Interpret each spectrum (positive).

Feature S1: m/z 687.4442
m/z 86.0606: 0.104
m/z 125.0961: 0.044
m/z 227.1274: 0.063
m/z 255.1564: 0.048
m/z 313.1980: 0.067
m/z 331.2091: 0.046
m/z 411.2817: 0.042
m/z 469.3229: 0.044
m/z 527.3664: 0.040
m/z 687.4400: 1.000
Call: Small ions: 86.0606 C4H8NO+. No formula scored well. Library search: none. RT 4.6 min.

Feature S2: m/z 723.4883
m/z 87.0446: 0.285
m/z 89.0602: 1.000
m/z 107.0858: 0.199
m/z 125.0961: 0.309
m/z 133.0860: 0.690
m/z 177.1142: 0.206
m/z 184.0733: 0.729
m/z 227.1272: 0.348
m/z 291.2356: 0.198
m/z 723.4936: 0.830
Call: Small ions: 133.0860 C6H13O3+, 107.0858 C8H11+, 89.0602 C4H9O2+, 87.0446 C4H7O2+. No formula scored well. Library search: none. RT 5.4 min.

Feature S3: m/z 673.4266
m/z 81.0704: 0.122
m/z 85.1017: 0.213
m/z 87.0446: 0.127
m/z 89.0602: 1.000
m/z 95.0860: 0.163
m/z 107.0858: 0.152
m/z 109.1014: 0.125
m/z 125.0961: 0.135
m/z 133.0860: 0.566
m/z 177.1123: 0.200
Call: Small ions: 133.0860 C6H13O3+, 109.1014 C8H13+, 107.0858 C8H11+, 95.0860 C7H11+, 89.0602 C4H9O2+, 87.0446 C4H7O2+, 85.1017 C6H13+, 81.0704 C6H9+. No formula scored well. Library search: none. RT 5.4 min.

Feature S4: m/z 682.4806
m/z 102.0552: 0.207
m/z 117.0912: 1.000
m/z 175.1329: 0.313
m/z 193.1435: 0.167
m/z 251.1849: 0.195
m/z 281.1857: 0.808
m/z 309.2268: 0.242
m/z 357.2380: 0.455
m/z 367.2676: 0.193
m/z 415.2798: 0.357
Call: Small ions: 117.0912 C6H13O2+, 102.0552 C4H8NO2+. No formula scored well. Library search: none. RT 4.6 min.

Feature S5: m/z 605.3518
m/z 95.0870: 0.307
m/z 97.1016: 0.600 <C7H13+>
m/z 107.0859: 0.338 <C8H11+>
m/z 109.1014: 0.480 <C8H13+>
m/z 123.0805: 0.319
m/z 125.0962: 1.000
m/z 173.1172: 0.378 <C9H17O3+>
m/z 189.1121: 0.920 <C9H17O4+>
m/z 227.1276: 0.944 <C12H19O4+>
m/z 245.1422: 0.307
Call: Best ion formula, uncertain: C30H53O12+. RT 4.6 min.

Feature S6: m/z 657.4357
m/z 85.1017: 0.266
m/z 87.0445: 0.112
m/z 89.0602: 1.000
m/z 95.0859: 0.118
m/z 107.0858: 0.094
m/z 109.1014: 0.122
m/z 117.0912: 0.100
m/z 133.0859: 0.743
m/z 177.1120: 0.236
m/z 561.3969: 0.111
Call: Ranked ion formulas (unconfirmed): C39H61O8+ 0.89. Top candidate: [M+H]+ of C39H60O8. If C39H61O8+: main product ions: 561.3969 C37H53O4+, 117.0912 C6H13O2+, 109.1014 C8H13+, 107.0858 C8H11+, 95.0859 C7H11+, 87.0445 C4H7O2+, 85.1017 C6H13+. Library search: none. RT 5.5 min.

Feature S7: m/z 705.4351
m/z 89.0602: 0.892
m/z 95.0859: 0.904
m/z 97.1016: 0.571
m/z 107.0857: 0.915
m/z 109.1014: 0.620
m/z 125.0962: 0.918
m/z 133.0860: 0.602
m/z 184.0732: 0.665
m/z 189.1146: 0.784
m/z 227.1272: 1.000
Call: Small ions: 133.0860 C6H13O3+, 109.1014 C8H13+, 107.0857 C8H11+, 97.1016 C7H13+, 95.0859 C7H11+, 89.0602 C4H9O2+. No formula scored well. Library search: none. RT 5.1 min.

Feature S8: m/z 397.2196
m/z 81.0704: 0.233 <C6H9+>
m/z 97.1016: 0.706 <C7H13+>
m/z 107.0858: 0.327 <C8H11+>
m/z 109.1014: 0.296 <C8H13+>
m/z 119.0857: 0.999 <C9H11+>
m/z 125.0962: 0.906
m/z 189.1120: 0.906 <C9H17O4+>
m/z 227.1274: 0.421 <C12H19O4+>
m/z 245.1377: 0.240 <C12H21O5+>
m/z 397.2205: 1.000 <C19H34NaO7+ (precursor)>
Call: Best ion formula, uncertain: C19H34NaO7+. The call may need more than this one scan. RT 4.9 min.

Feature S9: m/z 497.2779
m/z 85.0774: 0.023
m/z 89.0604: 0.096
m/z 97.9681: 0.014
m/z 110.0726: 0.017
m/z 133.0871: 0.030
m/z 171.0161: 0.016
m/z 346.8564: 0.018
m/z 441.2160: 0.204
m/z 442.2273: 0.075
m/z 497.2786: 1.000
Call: The ion is C28H43NaO4P+. This ion alone may not settle the call. RT 6.5 min.

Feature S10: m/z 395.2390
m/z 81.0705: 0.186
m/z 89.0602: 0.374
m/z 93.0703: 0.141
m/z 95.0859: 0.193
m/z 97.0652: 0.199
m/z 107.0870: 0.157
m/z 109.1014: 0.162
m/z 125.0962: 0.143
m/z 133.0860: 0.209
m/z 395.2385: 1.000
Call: Small ions: 133.0860 C6H13O3+, 109.1014 C8H13+, 97.0652 C6H9O+, 95.0859 C7H11+, 93.0703 C7H9+, 89.0602 C4H9O2+, 81.0705 C6H9+. Ranked ion formulas (unconfirmed): C17H35N2O8+ 0.21. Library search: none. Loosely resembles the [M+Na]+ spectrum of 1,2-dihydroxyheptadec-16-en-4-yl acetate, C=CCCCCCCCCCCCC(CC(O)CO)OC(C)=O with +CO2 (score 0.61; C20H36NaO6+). RT 5.2 min.

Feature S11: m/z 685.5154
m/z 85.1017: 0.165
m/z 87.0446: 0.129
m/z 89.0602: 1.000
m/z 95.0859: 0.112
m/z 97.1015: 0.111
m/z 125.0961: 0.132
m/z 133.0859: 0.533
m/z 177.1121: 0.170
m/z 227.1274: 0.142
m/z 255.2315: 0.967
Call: Small ions: 97.1015 C7H13+, 95.0859 C7H11+, 89.0602 C4H9O2+, 87.0446 C4H7O2+, 85.1017 C6H13+. No formula scored well. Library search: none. RT 5.6 min.

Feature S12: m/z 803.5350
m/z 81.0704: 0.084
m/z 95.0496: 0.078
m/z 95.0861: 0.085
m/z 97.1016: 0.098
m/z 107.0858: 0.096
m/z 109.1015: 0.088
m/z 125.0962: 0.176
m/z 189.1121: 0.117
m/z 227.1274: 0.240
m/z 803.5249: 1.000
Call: Small ions: 109.1015 C8H13+, 107.0858 C8H11+, 97.1016 C7H13+, 95.0861 C7H11+, 95.0496 C6H7O+, 81.0704 C6H9+. No formula scored well. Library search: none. RT 5.0 min.

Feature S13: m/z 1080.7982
m/z 85.1017: 0.146 <C6H13+>
m/z 87.0446: 0.199 <C4H7O2+>
m/z 89.0602: 1.000 <C4H9O2+>
m/z 97.1016: 0.070 <C7H13+>
m/z 115.1119: 0.048 <C7H15O+>
m/z 117.0912: 0.159 <C6H13O2+>
m/z 131.0703: 0.057 <C6H11O3+>
m/z 133.0860: 0.482 <C6H13O3+>
m/z 173.1537: 0.066 <C10H21O2+>
m/z 177.1121: 0.166 <C8H17O4+>
Call: Ion C54H114NO19+, likely [M+NH4]+ of C54H110O19; structure open. RT 6.2 min.
Possible structures for C54H110O19 [M+NH4]+ (probability): CCCCCCCCCCCCCCCCCCOCCOCCOCCOCCOCCOCCOCCOCCOCCOCCOCCOCCOCCOCCOCCOCCOCCOCCO 48% | not listed 52%

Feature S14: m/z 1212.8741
m/z 85.1017: 0.156 <C6H13+>
m/z 87.0446: 0.240 <C4H7O2+>
m/z 89.0602: 1.000 <C4H9O2+>
m/z 97.1027: 0.078
m/z 111.1173: 0.050 <C8H15+>
m/z 117.0912: 0.164 <C6H13O2+>
m/z 131.0703: 0.068 <C6H11O3+>
m/z 133.0860: 0.581 <C6H13O3+>
m/z 175.0964: 0.047 <C8H15O4+>
m/z 177.1120: 0.174 <C8H17O4+>
Call: Ion C60H126NO22+, likely [M+NH4]+ of C60H122O22; structure open. RT 6.2 min.
Possible structures for C60H122O22 [M+NH4]+ (probability): CCCCCCCCCCCCCCCCCCOCCOCCOCCOCCOCCOCCOCCOCCOCCOCCOCCOCCOCCOCCOCCOCCOCCOCCOCCOCCOCCO 42% | not listed 58%

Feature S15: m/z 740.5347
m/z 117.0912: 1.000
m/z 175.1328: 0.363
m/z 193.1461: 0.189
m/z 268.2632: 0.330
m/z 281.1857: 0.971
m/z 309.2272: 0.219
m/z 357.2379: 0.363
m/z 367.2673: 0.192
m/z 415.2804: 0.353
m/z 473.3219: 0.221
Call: Small ions: 117.0912 C6H13O2+. No formula scored well. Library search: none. RT 4.8 min.

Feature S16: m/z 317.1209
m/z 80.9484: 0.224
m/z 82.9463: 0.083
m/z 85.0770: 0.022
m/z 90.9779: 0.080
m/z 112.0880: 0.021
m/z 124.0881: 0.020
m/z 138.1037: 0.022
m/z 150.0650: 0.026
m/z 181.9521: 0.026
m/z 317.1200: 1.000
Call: No formula scored well. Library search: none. RT 7.4 min.

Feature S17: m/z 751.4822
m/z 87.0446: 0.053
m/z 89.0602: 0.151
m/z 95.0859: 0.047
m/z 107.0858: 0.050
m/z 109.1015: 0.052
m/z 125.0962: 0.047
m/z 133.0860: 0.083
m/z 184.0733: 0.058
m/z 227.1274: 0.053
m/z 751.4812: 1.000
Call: Small ions: 133.0860 C6H13O3+, 109.1015 C8H13+, 107.0858 C8H11+, 95.0859 C7H11+, 89.0602 C4H9O2+, 87.0446 C4H7O2+. No formula scored well. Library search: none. RT 5.4 min.

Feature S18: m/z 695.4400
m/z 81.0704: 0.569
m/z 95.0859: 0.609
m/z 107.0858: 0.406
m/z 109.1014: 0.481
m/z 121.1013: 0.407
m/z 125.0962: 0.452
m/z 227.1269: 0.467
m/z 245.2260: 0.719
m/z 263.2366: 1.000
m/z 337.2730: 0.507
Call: Small ions: 121.1013 C9H13+, 109.1014 C8H13+, 107.0858 C8H11+, 95.0859 C7H11+, 81.0704 C6H9+. No formula scored well. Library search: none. RT 5.0 min.

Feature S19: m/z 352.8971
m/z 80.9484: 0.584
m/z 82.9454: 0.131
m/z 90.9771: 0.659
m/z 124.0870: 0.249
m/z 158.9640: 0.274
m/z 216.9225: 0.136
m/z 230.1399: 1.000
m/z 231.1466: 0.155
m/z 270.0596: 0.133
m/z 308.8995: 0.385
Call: Reads as salt cluster ion (C4H4O8ClNa6+). RT 7.8 min.

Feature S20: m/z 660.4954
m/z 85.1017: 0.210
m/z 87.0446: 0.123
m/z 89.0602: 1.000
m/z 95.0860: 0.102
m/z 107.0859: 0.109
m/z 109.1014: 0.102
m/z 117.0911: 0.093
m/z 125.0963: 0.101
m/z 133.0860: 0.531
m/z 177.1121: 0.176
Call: Small ions: 133.0860 C6H13O3+, 117.0911 C6H13O2+, 109.1014 C8H13+, 107.0859 C8H11+, 95.0860 C7H11+, 89.0602 C4H9O2+, 87.0446 C4H7O2+, 85.1017 C6H13+. No formula scored well. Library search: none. RT 5.2 min.

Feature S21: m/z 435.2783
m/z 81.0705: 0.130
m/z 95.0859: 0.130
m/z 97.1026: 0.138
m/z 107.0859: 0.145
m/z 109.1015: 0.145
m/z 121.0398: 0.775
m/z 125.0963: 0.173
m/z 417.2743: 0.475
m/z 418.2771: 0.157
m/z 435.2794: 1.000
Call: Small ions: 109.1015 C8H13+, 107.0859 C8H11+, 95.0859 C7H11+, 81.0705 C6H9+. No formula scored well. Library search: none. RT 4.9 min.

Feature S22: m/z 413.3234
m/z 81.0705: 0.077 <C6H9+>
m/z 83.0862: 0.049 <C6H11+>
m/z 93.0703: 0.032 <C7H9+>
m/z 95.0859: 0.113 <C7H11+>
m/z 97.1015: 0.034 <C7H13+>
m/z 107.0860: 0.035 <C8H11+>
m/z 109.1014: 0.054 <C8H13+>
m/z 119.0871: 0.113
m/z 123.1170: 0.036 <C9H15+>
m/z 413.3235: 1.000 <C22H46NaO5+ (precursor)>
Call: The ion is C22H46NaO5+. Likely class: Organooxygen compounds. This ion alone may not settle the call. RT 5.8 min.

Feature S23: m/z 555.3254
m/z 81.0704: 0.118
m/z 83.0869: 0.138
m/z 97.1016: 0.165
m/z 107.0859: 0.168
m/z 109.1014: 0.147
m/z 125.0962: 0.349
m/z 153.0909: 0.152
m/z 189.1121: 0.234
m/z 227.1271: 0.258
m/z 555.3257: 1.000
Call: Small ions: 109.1014 C8H13+, 107.0859 C8H11+, 97.1016 C7H13+, 81.0704 C6H9+. No formula scored well. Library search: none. RT 4.6 min.

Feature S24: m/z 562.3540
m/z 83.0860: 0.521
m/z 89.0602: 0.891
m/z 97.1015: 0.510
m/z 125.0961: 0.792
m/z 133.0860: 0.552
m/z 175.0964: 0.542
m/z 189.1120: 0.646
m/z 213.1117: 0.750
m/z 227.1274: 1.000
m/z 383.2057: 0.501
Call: Small ions: 133.0860 C6H13O3+, 97.1015 C7H13+, 89.0602 C4H9O2+, 83.0860 C6H11+. No formula scored well. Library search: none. RT 5.3 min.

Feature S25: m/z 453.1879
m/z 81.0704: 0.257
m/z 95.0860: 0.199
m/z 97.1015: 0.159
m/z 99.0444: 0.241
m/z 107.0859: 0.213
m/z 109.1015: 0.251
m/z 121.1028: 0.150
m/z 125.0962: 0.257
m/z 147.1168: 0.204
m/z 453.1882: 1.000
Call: Small ions: 147.1168 C11H15+, 109.1015 C8H13+, 107.0859 C8H11+, 99.0444 C5H7O2+, 97.1015 C7H13+, 95.0860 C7H11+, 81.0704 C6H9+. No formula scored well. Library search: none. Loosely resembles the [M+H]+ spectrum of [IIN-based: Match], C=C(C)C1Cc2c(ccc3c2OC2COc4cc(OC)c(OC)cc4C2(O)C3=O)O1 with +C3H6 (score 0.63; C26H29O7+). RT 4.7 min.

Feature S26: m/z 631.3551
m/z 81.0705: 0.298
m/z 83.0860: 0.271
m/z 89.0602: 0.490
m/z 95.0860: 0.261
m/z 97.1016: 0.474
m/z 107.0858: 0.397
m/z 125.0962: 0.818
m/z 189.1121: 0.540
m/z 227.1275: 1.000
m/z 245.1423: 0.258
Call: Small ions: 107.0858 C8H11+, 97.1016 C7H13+, 95.0860 C7H11+, 89.0602 C4H9O2+, 83.0860 C6H11+, 81.0705 C6H9+. No formula scored well. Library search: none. RT 4.9 min.

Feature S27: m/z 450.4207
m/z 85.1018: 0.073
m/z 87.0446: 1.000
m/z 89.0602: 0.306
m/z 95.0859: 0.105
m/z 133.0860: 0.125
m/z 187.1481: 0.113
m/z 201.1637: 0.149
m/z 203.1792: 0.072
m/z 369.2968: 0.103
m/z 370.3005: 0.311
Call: Small ions: 133.0860 C6H13O3+, 95.0859 C7H11+, 89.0602 C4H9O2+, 87.0446 C4H7O2+, 85.1018 C6H13+. No formula scored well. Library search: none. RT 5.9 min.

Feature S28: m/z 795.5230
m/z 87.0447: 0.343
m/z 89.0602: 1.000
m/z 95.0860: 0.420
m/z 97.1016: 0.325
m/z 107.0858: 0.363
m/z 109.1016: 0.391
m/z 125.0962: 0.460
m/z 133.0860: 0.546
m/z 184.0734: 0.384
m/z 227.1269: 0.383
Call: Small ions: 133.0860 C6H13O3+, 109.1016 C8H13+, 107.0858 C8H11+, 97.1016 C7H13+, 95.0860 C7H11+, 89.0602 C4H9O2+, 87.0447 C4H7O2+. No formula scored well. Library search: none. RT 5.4 min.

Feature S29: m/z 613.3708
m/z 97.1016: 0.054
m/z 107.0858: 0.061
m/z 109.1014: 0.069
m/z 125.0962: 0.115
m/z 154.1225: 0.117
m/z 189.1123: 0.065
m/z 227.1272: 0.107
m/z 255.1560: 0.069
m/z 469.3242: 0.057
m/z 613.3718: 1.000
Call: Small ions: 109.1014 C8H13+, 107.0858 C8H11+, 97.1016 C7H13+. Ranked ion formulas (unconfirmed): C31H53N2O10+ 0.08. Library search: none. RT 4.7 min.

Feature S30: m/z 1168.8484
m/z 83.0861: 0.047 <C6H11+>
m/z 85.1017: 0.167 <C6H13+>
m/z 87.0446: 0.242 <C4H7O2+>
m/z 89.0602: 1.000 <C4H9O2+>
m/z 97.1017: 0.073 <C7H13+>
m/z 117.0912: 0.145 <C6H13O2+>
m/z 131.0704: 0.059 <C6H11O3+>
m/z 133.0860: 0.550 <C6H13O3+>
m/z 161.1172: 0.041 <C8H17O3+>
m/z 177.1120: 0.184 <C8H17O4+>
Call: Tentatively CCCCCCCCCCCCCCCCCCOCCOCCOCCOCCOCCOCCOCCOCCOCCOCCOCCOCCOCCOCCOCCOCCOCCOCCOCCOCCO or a related isomer (C58H118O21, [M+NH4]+). RT 6.2 min.
Possible structures for C58H118O21 [M+NH4]+ (probability): CCCCCCCCCCCCCCCCCCOCCOCCOCCOCCOCCOCCOCCOCCOCCOCCOCCOCCOCCOCCOCCOCCOCCOCCOCCOCCO 53% | not listed 47%

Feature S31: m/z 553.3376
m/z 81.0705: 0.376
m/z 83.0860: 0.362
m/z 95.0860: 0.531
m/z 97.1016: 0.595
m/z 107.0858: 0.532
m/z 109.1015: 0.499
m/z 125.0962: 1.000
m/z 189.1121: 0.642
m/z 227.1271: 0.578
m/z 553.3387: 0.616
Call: Ranked ion formulas (unconfirmed): C30H49O9+ 0.78. If C30H49O9+: peaks explained: 227.1271 C12H19O4+, 189.1121 C9H17O4+, 109.1015 C8H13+, 107.0858 C8H11+, 97.1016 C7H13+, 95.0860 C7H11+, 83.0860 C6H11+, 81.0705 C6H9+. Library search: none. RT 5.0 min.

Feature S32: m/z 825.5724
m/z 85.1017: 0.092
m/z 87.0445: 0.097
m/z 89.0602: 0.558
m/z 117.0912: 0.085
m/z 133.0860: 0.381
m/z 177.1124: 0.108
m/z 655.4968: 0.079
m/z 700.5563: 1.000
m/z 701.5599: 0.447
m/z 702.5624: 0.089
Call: Small ions: 133.0860 C6H13O3+, 117.0912 C6H13O2+, 89.0602 C4H9O2+, 87.0445 C4H7O2+, 85.1017 C6H13+. No formula scored well. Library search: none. RT 6.1 min.

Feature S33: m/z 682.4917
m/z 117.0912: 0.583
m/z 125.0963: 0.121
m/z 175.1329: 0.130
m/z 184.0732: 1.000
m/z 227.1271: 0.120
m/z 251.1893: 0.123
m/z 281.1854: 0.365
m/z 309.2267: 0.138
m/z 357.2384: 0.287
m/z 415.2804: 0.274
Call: Small ions: 117.0912 C6H13O2+. No formula scored well. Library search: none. RT 4.7 min.

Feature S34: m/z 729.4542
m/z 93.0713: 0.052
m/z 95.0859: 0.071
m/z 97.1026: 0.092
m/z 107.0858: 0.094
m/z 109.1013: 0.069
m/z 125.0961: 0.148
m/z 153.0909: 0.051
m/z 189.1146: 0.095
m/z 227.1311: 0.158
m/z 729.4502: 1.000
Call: Small ions: 109.1013 C8H13+, 107.0858 C8H11+, 95.0859 C7H11+. No formula scored well. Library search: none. RT 5.1 min.

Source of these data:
Source given for the study: environmental samples
Instrument: Q-Exactive
Preparation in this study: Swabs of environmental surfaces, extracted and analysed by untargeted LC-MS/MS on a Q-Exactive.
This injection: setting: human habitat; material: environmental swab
Data set: MS Human Habitat Group 2
Tags: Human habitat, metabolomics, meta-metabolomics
